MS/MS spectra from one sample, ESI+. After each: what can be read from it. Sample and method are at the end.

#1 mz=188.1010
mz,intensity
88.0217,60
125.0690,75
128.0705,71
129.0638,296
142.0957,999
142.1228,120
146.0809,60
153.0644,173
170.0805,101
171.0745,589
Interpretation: Neutral losses: NH3 to 171.0745, H2O + NH3 to 153.0644, CH2O2 to 142.0957. Fragments with one fitting formula: 146.0809 C6H12NO3+, 128.0705 C6H10NO2+. No formula scored well. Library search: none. Elutes at 4.8 min.

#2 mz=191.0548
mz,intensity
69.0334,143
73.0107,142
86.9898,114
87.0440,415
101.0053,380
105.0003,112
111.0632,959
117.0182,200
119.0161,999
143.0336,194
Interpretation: Ion formula probably C7H11O6+. Much of the strong signal is not assigned to this ion. Elutes at 4.8 min.

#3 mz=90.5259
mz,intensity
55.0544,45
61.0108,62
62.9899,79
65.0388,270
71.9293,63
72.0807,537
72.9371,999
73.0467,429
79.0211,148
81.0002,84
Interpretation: No formula scored well. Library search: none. Elutes at 4.8 min.

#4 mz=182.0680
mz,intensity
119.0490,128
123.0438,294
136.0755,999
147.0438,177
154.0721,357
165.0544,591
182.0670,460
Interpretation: Neutral losses: CO to 154.0721. Fragments with one fitting formula: 136.0755 C8H10NO+, 123.0438 C7H7O2+. No formula scored well. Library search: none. Elutes at 4.8 min.

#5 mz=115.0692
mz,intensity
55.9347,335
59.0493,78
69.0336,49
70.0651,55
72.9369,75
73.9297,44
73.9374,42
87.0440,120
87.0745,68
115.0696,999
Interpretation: Composition C4H8N3O+; not identified further. The selected precursor is its M+1 isotope peak. Elutes at 4.8 min.

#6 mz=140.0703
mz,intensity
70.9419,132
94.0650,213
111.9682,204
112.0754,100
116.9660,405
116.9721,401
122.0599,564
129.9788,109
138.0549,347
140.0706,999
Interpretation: Composition C7H10NO2+; not identified further. Elutes at 4.8 min.

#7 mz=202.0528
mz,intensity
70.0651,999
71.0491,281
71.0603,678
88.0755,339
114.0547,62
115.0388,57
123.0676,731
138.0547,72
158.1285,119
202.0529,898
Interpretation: Likely formula C8H11NO3S ([M+H]+, ion C8H12NO3S+). Confidence 0.89. Elutes at 4.8 min.
Peaks:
202.0529 = C8H12NO3S+ precursor
138.0547 = C7H8NO2+ (loss of CH4OS)
123.0676 = C7H9NO+•
115.0388 = C5H7O3+ (loss of C3H5NS)
114.0547 = C5H8NO2+ (loss of C3H4OS)
88.0755 = C4H10NO+
71.0491 = C4H7O+
70.0651 = C4H8N+

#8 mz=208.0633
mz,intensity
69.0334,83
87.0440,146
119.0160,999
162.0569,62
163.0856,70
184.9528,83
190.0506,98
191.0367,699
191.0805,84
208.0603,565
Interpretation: Neutral losses: NH3 to 191.0367. Formula candidates: C7H14NO4S+ 0.93. The first would be C7H13NO4S as [M+H]+. If C7H14NO4S+: assigned ions: 191.0367 C7H11O4S+, 119.0160 C4H7O2S+, 87.0440 C4H7O2+, 69.0334 C4H5O+. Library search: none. Elutes at 4.8 min.

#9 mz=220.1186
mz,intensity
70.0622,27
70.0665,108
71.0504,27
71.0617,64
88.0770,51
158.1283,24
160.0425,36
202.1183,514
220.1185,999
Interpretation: Ion formula probably C10H14N5O+. A better scan would help confirm this. Elutes at 4.9 min.

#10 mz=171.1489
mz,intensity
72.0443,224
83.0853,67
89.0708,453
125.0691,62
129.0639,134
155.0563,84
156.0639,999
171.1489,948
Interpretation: Composition C9H19N2O+; not identified further. Elutes at 4.9 min.

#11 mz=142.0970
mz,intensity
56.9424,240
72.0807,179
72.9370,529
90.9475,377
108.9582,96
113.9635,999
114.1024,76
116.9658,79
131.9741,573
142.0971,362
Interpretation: Likely inorganic or metal-containing ion. Confidence 0.80. Elutes at 4.9 min.

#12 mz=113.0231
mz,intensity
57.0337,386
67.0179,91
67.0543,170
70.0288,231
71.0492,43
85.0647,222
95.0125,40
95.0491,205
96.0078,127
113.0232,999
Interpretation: Likely formula C5H4O3 ([M+H]+, ion C5H5O3+). Elutes at 4.9 min.

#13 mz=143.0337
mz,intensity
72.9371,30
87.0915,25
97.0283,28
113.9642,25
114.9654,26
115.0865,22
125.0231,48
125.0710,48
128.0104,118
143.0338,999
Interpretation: Likely formula C6H6O4 ([M+H]+, ion C6H7O4+). Elutes at 4.9 min.

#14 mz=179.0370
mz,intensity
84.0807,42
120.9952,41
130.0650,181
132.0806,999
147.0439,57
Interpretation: Ion formula probably C6H11O4S+. A better scan would help confirm this. Elutes at 4.9 min.

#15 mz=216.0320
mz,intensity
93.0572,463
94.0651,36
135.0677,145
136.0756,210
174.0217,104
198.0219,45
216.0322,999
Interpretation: [M+H]+ of C8H9NO4S, probably 4-acetamidobenzenesulfonic acid, CC(=O)Nc1ccc(S(=O)(=O)O)cc1. Likely class: Benzene and substituted derivatives. Confidence 0.79. Elutes at 4.9 min.
Possible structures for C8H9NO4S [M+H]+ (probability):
4-acetamidobenzenesulfonic acid, CC(=O)Nc1ccc(S(=O)(=O)O)cc1 79%
something else 21%
Peaks:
216.0322 = C8H10NO4S+ precursor
198.0219 = C8H8NO3S+ (loss of H2O)
174.0217 = C6H8NO3S+ (loss of C2H2O)
136.0756 = C8H10NO+ (*c1ccc(NC(C)=O)cc1)
135.0677 = C8H9NO+•
94.0651 = C6H8N+
93.0572 = C6H7N+•

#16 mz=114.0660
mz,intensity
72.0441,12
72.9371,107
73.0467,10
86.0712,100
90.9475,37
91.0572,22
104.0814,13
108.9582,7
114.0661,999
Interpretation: Composition C4H8N3O+; not identified further. Possibly formed in the source. Elutes at 4.9 min.

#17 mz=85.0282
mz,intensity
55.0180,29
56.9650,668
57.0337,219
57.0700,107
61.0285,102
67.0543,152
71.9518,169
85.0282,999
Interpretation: Likely formula C4H4O2 ([M+H]+, ion C4H5O2+). Elutes at 4.9 min.

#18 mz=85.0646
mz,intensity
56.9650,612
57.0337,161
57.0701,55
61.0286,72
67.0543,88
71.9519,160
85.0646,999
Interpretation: Ion formula probably C5H9O+. Possibly formed in the source. Elutes at 5.0 min.

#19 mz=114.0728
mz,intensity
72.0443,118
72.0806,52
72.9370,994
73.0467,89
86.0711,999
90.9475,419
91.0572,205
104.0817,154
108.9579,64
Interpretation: No formula scored well. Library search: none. Elutes at 5.0 min.

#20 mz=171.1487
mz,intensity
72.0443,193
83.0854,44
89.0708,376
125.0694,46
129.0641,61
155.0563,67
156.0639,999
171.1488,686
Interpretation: Composition C9H19N2O+; not identified further. Elutes at 5.0 min.

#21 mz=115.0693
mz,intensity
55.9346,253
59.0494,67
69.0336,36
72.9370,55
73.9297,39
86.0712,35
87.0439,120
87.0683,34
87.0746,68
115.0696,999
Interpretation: Neutral losses: CO to 87.0746. No formula scored well. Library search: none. Elutes at 5.0 min.

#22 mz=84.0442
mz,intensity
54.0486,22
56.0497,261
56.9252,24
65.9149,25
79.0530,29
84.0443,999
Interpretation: Likely formula C4H5NO ([M+H]+, ion C4H6NO+). Confidence 0.89. Elutes at 5.0 min.
Peaks:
84.0443 = C4H6NO+ precursor
56.0497 = C3H6N+ (loss of CO)

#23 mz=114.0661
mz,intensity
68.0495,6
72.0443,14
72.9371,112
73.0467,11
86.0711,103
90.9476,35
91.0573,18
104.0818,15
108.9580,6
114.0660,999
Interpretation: Ion formula probably C4H8N3O+. The call may need more than this one scan. Elutes at 5.0 min.

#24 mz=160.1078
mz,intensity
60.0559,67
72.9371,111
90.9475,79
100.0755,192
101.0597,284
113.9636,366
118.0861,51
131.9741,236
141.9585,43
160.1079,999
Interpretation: Likely formula C6H13N3O2 ([M+H]+, ion C6H14N3O2+). Elutes at 5.0 min.

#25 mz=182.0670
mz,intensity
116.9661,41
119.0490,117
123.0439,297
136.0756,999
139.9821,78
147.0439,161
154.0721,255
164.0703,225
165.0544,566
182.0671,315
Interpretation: Ion formula probably C6H8N5O2+. The call may need more than this one scan. Elutes at 5.0 min.

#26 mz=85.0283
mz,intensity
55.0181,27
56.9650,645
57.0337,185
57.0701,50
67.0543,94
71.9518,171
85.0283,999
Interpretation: Likely formula C4H4O2 ([M+H]+, ion C4H5O2+). Elutes at 5.1 min.

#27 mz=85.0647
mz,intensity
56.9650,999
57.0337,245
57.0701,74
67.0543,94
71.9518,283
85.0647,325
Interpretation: Likely formula C5H8O ([M+H]+, ion C5H9O+). Elutes at 5.1 min.

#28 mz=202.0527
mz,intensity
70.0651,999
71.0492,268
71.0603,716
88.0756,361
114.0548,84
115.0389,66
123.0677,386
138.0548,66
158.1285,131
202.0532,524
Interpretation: Likely formula C8H11NO3S ([M+H]+, ion C8H12NO3S+). Confidence 0.89. Elutes at 5.1 min.
Peaks:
202.0532 = C8H12NO3S+ precursor
138.0548 = C7H8NO2+ (loss of CH4OS)
123.0677 = C7H9NO+•
115.0389 = C5H7O3+ (loss of C3H5NS)
114.0548 = C5H8NO2+ (loss of C3H4OS)
88.0756 = C4H10NO+
71.0492 = C4H7O+
70.0651 = C4H8N+

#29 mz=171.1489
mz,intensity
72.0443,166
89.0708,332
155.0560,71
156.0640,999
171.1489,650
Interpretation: Composition C9H19N2O+; not identified further. Elutes at 5.1 min.

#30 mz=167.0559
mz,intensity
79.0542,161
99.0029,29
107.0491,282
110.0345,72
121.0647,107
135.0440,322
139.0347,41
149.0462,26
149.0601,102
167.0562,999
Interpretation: Ion formula probably C6H7N4O2+. Another ion of the same compound would help confirm this. Elutes at 5.1 min.

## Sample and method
Organism or sample type: Homo sapiens
Material: urine
Treatment: smokers
Method: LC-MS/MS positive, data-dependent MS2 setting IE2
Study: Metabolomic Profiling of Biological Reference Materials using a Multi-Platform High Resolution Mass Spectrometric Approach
Keywords: Metabolomics, Biofluid
MassIVE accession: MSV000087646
